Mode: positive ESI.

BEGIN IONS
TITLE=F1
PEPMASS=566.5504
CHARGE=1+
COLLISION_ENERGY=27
548.5374 62 C36H70NO2+ (H2O lost)
226.2153 137 C14H28NO+
208.2048 999 C14H26N+
196.2049 94 C13H26N+
END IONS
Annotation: Tentatively the lipid Cer 36:1;O2 (C36H71NO3, [M+H]+). Elutes at 12.2 min.

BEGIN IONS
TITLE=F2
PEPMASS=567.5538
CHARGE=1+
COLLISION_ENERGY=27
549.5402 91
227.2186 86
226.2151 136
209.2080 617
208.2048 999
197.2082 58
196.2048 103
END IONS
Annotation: Tentatively the lipid Cer 36:1;O2 (C36H71NO3, [M+H]+). The selected precursor is its M+1 isotope peak. Elutes at 12.2 min.

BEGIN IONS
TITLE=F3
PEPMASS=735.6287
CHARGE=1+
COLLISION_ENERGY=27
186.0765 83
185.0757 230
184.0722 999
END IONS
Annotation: Probably SM 36:0;O2, C41H85N2O6P, as [M+H]+. The selected precursor is its M+2 isotope peak. Elutes at 12.3 min.

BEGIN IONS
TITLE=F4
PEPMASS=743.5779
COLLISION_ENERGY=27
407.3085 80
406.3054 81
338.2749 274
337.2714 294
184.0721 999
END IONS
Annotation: The ion is C42H81NO7P+. The selected precursor is its M+1 isotope peak. Elutes at 12.3 min.

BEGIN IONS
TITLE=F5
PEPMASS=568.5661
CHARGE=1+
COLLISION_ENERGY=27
568.5631 559 C36H74NO3+ (precursor)
550.5525 999 C36H72NO2+ (H2O lost)
532.5413 54 C36H70NO+ (2 H2O lost)
340.3553 76 C22H46NO+
312.3241 144 C20H42NO+
311.2925 76 C20H39O2+
284.2931 104 C18H38NO+
283.2614 50 C18H35O2+
256.2619 144 C16H34NO+
238.2516 69 C16H32N+
228.2310 120 C14H30NO+
210.2206 47 C14H28N+
210.2112 41
209.2082 144
208.2047 141 C14H26N+
END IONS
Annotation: Probably Cer 36:0;O2, C36H73NO3, as [M+H]+. Elutes at 12.3 min.

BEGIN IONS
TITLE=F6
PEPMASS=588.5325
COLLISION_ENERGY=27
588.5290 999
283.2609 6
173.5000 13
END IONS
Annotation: The ion is C36H71NNaO3+. This ion alone may not settle the call. Elutes at 12.3 min.

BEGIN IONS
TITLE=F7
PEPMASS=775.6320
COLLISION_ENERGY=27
185.0755 52
184.0724 999 C5H15NO4P+
END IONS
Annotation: Probably SM 38:1;O3, C43H88N2O7P, as [M]+. Elutes at 12.3 min.

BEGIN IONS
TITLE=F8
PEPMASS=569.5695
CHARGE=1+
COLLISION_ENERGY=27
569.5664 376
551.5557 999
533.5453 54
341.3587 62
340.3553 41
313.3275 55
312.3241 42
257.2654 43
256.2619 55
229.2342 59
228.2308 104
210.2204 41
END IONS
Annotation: Tentatively the lipid Cer 36:0;O2 (C36H73NO3, [M+H]+). The selected precursor is its M+1 isotope peak. Elutes at 12.3 min.

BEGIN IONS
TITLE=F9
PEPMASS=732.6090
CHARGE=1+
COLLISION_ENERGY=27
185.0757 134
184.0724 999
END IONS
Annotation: Ion formula probably C41H84N2O6P+. The selected precursor is its M+1 isotope peak. Elutes at 12.3 min.

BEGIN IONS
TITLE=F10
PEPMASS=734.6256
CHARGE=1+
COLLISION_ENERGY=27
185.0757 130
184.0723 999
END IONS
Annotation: Lipid SM 36:0;O2 (C41H85N2O6P, [M+H]+); chains and positions are not fixed. The selected precursor is its M+1 isotope peak. Elutes at 12.4 min.

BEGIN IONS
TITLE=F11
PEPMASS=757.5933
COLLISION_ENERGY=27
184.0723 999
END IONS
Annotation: The ion is C43H83NO7P+. The selected precursor is its M+1 isotope peak. The spectrum may be mixed. Elutes at 12.4 min.

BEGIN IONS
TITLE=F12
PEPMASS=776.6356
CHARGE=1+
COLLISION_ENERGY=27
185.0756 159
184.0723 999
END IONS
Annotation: Probably SM 38:1;O3, C43H88N2O7P, as [M]+. The selected precursor is its M+1 isotope peak. Elutes at 12.4 min.

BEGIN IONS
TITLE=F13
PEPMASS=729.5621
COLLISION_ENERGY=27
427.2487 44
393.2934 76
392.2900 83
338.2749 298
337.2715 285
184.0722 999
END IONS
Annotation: Probably PE O-36:3, C41H78NO7P, as [M+H]+. The selected precursor is its M+1 isotope peak. Elutes at 12.4 min.

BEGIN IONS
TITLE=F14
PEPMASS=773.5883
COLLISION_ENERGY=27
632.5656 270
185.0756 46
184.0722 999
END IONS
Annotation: The ion is C43H83NO8P+. The selected precursor is its M+1 isotope peak. Elutes at 12.4 min.

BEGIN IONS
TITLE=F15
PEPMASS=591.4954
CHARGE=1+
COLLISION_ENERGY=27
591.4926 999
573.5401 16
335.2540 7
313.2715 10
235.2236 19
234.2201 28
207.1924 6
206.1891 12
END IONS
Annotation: Ion formula probably C35H68NaO5+. Elutes at 12.4 min.

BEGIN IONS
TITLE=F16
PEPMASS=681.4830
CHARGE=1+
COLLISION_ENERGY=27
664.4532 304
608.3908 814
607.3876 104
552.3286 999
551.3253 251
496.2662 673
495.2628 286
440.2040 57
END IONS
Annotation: Ion formula probably C42H67NO4P+. Class: Organic phosphoric acids and derivatives. The selected precursor is its M+1 isotope peak. Elutes at 12.4 min.

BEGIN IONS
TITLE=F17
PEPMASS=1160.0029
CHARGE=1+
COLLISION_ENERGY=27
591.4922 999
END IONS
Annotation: The ion is C70H136NaO10+. This ion alone may not settle the call. Much of the strong signal is not assigned to this ion. Elutes at 12.4 min.

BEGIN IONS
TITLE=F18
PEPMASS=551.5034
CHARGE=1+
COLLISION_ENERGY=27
551.5001 999 C35H67O4+ (precursor)
239.2355 155 C16H31O+
221.2249 22 C16H29+
211.2045 16 C14H27O+
165.1628 18 C12H21+
151.1473 19 C11H19+
137.1317 52 C10H17+
125.1318 19 C9H17+
123.1162 104 C9H15+
111.1163 33 C8H15+
109.1007 153 C8H13+
97.1008 89 C7H13+
95.0851 242 C7H11+
85.1008 114 C6H13+
83.0852 108 C6H11+
81.0695 120 C6H9+
END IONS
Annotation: The ion is C35H67O4+. Class: Glycerolipids. Elutes at 12.4 min.

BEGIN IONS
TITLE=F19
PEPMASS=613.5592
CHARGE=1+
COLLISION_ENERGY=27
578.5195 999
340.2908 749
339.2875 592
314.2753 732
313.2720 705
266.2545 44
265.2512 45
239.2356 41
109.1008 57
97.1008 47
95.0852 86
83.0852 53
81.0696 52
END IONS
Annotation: Ion formula probably C37H74NO5+. Elutes at 12.5 min.

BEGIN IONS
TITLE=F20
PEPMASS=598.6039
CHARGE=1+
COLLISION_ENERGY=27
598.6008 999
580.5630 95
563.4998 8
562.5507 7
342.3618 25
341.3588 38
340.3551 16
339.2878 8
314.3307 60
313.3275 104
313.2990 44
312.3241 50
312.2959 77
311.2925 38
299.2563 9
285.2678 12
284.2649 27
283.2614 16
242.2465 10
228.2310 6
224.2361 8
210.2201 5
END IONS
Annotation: Ion formula probably C38H78NO3+. The selected precursor is its M+2 isotope peak. Elutes at 12.5 min.

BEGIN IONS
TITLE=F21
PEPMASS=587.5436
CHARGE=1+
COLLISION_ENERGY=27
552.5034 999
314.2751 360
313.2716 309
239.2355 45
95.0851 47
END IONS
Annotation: Ion formula probably C35H72NO5+. Elutes at 12.5 min.

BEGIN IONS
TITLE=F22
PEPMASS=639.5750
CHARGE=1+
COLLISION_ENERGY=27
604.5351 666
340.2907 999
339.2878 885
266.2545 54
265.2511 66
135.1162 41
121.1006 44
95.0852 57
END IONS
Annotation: The ion is C39H76NO5+. The selected precursor is its M+1 isotope peak. Elutes at 12.5 min.

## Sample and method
Sample origin: Helicoverpa armigera
Acquired on: Thermo Fusion Tribrid Orbitrap
Study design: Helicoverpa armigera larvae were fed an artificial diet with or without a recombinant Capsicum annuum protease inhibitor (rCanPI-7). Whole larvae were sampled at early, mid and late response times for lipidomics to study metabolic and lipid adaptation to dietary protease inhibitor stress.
Method: positive mode
Time: mid response (12-24 h)
Treatment: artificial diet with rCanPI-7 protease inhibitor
Medium: artificial diet
Material: whole larvae
Title: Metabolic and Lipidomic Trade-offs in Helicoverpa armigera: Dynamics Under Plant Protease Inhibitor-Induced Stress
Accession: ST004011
